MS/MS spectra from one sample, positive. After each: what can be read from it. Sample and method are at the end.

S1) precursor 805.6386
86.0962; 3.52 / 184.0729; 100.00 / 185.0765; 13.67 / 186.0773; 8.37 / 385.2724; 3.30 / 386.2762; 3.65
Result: A weak lead: PC 36:1, C44H86NO8P, [M+NH4]+. This ion alone may not settle the call. The spectrum may be mixed. Eluted at 1223 s. CE 27.5.

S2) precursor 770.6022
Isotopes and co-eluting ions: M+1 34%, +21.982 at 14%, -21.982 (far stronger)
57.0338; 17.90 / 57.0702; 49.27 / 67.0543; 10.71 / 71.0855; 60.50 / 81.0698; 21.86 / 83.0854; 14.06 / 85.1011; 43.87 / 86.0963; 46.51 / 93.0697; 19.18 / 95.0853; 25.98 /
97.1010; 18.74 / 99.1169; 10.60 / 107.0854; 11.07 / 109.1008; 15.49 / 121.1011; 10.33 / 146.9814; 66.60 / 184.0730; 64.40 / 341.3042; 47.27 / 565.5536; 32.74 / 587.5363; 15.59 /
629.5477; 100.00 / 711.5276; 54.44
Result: Likely the lipid PC O-34:0 (C42H86NO7P, [M+Na]+). This ion alone may not settle the call. Eluted at 1232 s. CE 27.5.
Annotated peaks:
  57.0338 C3H5O+
  57.0702 C4H9+
  67.0543 C5H7+
  71.0855 C5H11+
  81.0698 C6H9+
  83.0854 C6H11+
  85.1011 C6H13+
  86.0963 C5H12N+
  93.0697 C7H9+
  95.0853 C7H11+
  97.1010 C7H13+
  99.1169 C7H15+
  107.0854 C8H11+
  109.1008 C8H13+
  121.1011 C9H13+
  146.9814 C2H5NaO4P+
  341.3042 C21H41O3+
  565.5536 C37H73O3+
  587.5363 C37H72NaO3+
  711.5276 C39H77NaO7P+ loss of C3H9N

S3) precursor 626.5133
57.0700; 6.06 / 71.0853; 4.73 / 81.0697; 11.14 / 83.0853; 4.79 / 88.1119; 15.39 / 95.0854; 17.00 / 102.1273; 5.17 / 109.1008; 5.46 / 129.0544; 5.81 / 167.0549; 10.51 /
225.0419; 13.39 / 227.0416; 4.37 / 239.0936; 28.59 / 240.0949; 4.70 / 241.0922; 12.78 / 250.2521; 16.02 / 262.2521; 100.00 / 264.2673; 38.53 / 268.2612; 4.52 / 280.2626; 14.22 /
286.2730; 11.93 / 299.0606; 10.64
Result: Low-mass fragments fit 129.0544 C6H9O3+, 109.1008 C8H13+, 102.1273 C6H16N+, 95.0854 C7H11+, 88.1119 C5H14N+, 81.0697 C6H9+, 57.0700 C4H9+. No formula scored well. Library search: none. Eluted at 1255 s. CE 27.5.

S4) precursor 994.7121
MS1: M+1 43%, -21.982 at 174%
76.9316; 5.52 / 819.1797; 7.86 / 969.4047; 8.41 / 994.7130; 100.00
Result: Ion formula C54H101NNaO13+; adduct and structure open. This ion alone may not settle the call. Eluted at 1241 s. CE 27.5.

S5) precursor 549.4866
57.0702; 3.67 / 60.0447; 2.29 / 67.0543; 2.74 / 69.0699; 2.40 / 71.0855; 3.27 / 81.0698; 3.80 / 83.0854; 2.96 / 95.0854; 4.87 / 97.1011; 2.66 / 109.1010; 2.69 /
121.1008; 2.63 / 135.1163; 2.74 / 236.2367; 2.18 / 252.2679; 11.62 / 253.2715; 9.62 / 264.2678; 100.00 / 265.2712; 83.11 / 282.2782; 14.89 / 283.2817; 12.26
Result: Ion formula probably C35H65O4+. The call may need more than this one scan. Much of the strong signal is not assigned to this ion. The spectrum may be mixed. Eluted at 1231 s. CE 27.5.

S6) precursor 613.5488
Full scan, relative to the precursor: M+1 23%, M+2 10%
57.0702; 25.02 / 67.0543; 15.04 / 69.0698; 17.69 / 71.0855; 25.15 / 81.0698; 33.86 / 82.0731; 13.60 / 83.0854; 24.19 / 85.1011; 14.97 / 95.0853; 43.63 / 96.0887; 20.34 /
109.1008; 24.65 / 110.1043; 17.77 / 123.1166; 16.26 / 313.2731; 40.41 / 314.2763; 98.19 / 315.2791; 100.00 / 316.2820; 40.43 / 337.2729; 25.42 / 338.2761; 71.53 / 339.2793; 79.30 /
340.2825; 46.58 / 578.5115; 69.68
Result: Losses from the precursor: H2O + NH3 to 578.5115. Low-mass fragments fit 123.1166 C9H15+, 109.1008 C8H13+, 95.0853 C7H11+, 85.1011 C6H13+, 83.0854 C6H11+, 81.0698 C6H9+, 71.0855 C5H11+, 69.0698 C5H9+, 67.0543 C5H7+, 57.0702 C4H9+. No formula scored well. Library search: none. Eluted at 1235 s. CE 27.5.

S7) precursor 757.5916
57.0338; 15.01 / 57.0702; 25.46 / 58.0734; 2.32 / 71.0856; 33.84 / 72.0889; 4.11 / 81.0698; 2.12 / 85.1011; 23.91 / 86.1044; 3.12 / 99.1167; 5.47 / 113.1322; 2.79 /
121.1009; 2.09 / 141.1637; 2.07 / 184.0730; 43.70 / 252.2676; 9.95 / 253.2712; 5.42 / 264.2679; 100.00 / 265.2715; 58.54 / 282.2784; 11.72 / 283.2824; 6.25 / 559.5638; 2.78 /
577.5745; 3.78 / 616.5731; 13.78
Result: Ion formula probably C43H83NO7P+. What was isolated is the M+1 isotope of that ion. The spectrum may be mixed. Eluted at 1226 s. CE 27.5.

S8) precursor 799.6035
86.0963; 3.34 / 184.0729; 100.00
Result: Ion formula C45H85NO8P+; adduct and structure open. Class: Glycerophospholipids. What was isolated is the M+1 isotope of that ion. The spectrum may be mixed. Eluted at 1240 s. CE 27.5.

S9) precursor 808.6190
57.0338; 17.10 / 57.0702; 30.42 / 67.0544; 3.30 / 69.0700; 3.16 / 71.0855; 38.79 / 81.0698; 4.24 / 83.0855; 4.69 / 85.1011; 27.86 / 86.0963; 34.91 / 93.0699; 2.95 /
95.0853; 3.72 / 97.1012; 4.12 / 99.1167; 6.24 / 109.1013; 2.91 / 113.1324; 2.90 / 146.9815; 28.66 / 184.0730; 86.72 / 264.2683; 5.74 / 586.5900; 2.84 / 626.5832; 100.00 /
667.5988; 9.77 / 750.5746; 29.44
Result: Ion formula probably C47H87NO7P+. The call may need more than this one scan. Eluted at 1258 s. CE 27.5.
Annotated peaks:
  57.0338 C3H5O+
  57.0702 C4H9+
  71.0855 C5H11+
  81.0698 C6H9+
  83.0855 C6H11+
  85.1011 C6H13+
  86.0963 C5H12N+
  97.1012 C7H13+
  99.1167 C7H15+
  264.2683 C18H34N+
  667.5988 C45H79O3+

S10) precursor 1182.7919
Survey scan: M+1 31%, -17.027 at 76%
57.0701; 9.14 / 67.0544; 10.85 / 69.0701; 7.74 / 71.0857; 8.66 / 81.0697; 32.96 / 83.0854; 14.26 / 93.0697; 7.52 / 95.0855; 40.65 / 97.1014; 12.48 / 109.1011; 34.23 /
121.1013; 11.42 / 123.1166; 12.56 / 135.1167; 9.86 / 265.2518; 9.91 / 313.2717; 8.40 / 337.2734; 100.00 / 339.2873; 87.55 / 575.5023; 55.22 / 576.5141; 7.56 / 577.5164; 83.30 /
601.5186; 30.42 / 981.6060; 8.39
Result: Low-mass fragments fit 135.1167 C10H15+, 123.1166 C9H15+, 121.1013 C9H13+, 109.1011 C8H13+, 97.1014 C7H13+, 95.0855 C7H11+, 93.0697 C7H9+, 83.0854 C6H11+, 81.0697 C6H9+, 71.0857 C5H11+, 69.0701 C5H9+, 67.0544 C5H7+, 57.0701 C4H9+. No formula scored well. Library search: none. Eluted at 1253 s. CE 27.5.

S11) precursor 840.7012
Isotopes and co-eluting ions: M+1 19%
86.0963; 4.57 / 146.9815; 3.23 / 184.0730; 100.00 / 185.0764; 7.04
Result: Likely the lipid SM 44:3;O2 (C49H95N2O6P, [M+H]+). What was isolated is the M+1 isotope of that ion. Eluted at 1255 s. CE 27.5.

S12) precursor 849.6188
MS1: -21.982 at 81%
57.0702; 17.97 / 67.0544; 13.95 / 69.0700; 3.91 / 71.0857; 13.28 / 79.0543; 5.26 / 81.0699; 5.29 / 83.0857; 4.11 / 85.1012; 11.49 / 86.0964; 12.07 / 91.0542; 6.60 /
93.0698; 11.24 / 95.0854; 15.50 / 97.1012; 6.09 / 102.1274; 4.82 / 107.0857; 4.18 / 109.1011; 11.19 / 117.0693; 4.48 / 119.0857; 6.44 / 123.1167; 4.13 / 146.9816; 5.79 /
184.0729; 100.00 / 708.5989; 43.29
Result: Losses from the precursor: C2H8NO4P to 708.5989. Low-mass fragments fit 119.0857 C9H11+, 109.1011 C8H13+, 97.1012 C7H13+, 95.0854 C7H11+, 93.0698 C7H9+, 91.0542 C7H7+, 86.0964 C5H12N+, 85.1012 C6H13+, 81.0699 C6H9+, 79.0543 C6H7+, 71.0857 C5H11+, 67.0544 C5H7+, 57.0702 C4H9+. No formula scored well. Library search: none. Eluted at 1259 s. CE 27.5.

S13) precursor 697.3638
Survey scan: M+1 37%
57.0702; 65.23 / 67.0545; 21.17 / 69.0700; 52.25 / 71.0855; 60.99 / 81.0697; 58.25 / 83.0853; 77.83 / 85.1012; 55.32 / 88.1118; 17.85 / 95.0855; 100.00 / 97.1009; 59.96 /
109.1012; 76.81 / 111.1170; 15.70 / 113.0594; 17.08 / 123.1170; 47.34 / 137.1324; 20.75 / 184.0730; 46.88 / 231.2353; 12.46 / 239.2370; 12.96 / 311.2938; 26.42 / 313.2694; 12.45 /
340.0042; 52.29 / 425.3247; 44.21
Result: Low-mass fragments fit 137.1324 C10H17+, 123.1170 C9H15+, 113.0594 C6H9O2+, 111.1170 C8H15+, 109.1012 C8H13+, 97.1009 C7H13+, 95.0855 C7H11+, 88.1118 C5H14N+, 85.1012 C6H13+, 83.0853 C6H11+, 81.0697 C6H9+, 71.0855 C5H11+, 69.0700 C5H9+, 67.0545 C5H7+, 57.0702 C4H9+. Candidate ion formulas, none certain: C33H53N4O12+ 0.11. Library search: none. Eluted at 1226 s. CE 27.5.

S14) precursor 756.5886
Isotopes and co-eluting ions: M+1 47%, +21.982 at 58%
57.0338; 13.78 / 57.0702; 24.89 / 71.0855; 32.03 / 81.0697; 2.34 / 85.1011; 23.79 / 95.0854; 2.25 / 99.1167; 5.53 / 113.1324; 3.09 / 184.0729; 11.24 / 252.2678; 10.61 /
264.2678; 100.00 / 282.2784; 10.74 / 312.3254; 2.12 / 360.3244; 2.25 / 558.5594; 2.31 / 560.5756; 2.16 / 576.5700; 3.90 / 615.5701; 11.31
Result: Ion formula probably C43H83NO7P+. Class: Glycerophospholipids. Eluted at 1227 s. CE 27.5.
Annotated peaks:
  57.0338 C3H5O+
  57.0702 C4H9+
  71.0855 C5H11+
  85.1011 C6H13+
  99.1167 C7H15+
  252.2678 C17H34N+
  264.2678 C18H34N+
  282.2784 C18H36NO+
  615.5701 C41H75O3+

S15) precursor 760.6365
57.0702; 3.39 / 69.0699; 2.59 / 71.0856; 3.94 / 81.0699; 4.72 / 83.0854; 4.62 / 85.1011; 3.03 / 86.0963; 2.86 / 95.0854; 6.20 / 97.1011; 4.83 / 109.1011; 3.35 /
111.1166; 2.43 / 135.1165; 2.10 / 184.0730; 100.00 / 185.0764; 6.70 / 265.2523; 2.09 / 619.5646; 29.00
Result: Lipid SM 38:1;O2 (C43H87N2O6P, [M+H]+); chains and positions are not fixed. What was isolated is the M+1 isotope of that ion. The spectrum may be mixed. Eluted at 1248 s. CE 27.5.

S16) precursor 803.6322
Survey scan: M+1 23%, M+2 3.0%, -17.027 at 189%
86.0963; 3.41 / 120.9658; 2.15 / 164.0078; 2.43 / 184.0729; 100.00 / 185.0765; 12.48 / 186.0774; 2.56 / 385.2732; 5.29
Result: Lipid PC 37:1 (C45H88NO8P, [M+H]+); chains and positions are not fixed. What was isolated is the M+1 isotope of that ion. Eluted at 1234 s. CE 27.5.

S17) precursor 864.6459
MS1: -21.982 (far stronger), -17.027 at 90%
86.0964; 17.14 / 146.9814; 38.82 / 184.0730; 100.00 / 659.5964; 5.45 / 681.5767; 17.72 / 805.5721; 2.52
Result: Ion formula probably C48H92NNaO8P+. Class: Glycerophospholipids. Eluted at 1258 s. CE 27.5.
Annotated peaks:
  86.0964 C5H12N+
  146.9814 C2H5NaO4P+
  659.5964 C43H79O4+

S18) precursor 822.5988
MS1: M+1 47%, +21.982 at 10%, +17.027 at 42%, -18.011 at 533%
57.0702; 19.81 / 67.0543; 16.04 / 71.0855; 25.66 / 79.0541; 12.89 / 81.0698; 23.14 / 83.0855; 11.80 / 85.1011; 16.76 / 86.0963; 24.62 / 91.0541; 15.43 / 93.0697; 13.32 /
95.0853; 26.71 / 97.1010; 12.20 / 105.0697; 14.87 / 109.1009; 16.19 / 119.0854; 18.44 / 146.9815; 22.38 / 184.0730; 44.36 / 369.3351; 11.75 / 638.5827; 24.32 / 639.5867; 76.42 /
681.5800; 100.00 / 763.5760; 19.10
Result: Ion formula probably C47H85NO8P+. Eluted at 1234 s. CE 27.5.
Annotated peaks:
  57.0702 C4H9+
  67.0543 C5H7+
  71.0855 C5H11+
  79.0541 C6H7+
  81.0698 C6H9+
  83.0855 C6H11+
  85.1011 C6H13+
  86.0963 C5H12N+
  91.0541 C7H7+
  93.0697 C7H9+
  95.0853 C7H11+
  97.1010 C7H13+
  105.0697 C8H9+
  109.1009 C8H13+
  119.0854 C9H11+
  369.3351 C23H45O3+
  681.5800 C45H77O4+

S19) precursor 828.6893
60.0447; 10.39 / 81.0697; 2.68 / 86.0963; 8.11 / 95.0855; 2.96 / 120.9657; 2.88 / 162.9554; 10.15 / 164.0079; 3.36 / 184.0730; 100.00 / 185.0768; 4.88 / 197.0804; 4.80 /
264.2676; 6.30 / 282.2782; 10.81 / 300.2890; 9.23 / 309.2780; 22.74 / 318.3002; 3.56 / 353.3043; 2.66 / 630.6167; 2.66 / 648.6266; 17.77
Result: Low-mass fragments fit 86.0963 C5H12N+, 60.0447 C2H6NO+. No formula scored well. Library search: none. The spectrum may be mixed. Eluted at 1248 s. CE 27.5.

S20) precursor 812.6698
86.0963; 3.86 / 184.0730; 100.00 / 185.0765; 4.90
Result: Lipid SM 42:3;O2 (C47H91N2O6P, [M+H]+); chains and positions are not fixed. What was isolated is the M+1 isotope of that ion. The spectrum may be mixed. Eluted at 1228 s. CE 27.5.

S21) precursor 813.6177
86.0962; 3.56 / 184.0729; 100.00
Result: A weak lead: PC 38:3, C46H86NO8P, [M+H]+. What was isolated is the M+1 isotope of that ion. The spectrum may be mixed. Eluted at 1242 s. CE 27.5.

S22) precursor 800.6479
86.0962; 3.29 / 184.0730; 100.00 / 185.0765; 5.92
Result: Likely the lipid PC O-38:2 (C46H90NO7P, [M+H]+). The spectrum may be mixed. Eluted at 1244 s. CE 27.5.

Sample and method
Instrument: Thermo Q Exactive Orbitrap
Study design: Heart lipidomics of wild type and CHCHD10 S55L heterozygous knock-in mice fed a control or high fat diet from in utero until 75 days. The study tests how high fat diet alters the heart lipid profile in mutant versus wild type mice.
Method: positive mode
Run type: pooled QC
Run details: sample source: Heart; treatment: Control Diet; chromatography: Reversed phase; Imtakt Cadenza CD-C18 (150 x 2.1mm, 3um)
Title: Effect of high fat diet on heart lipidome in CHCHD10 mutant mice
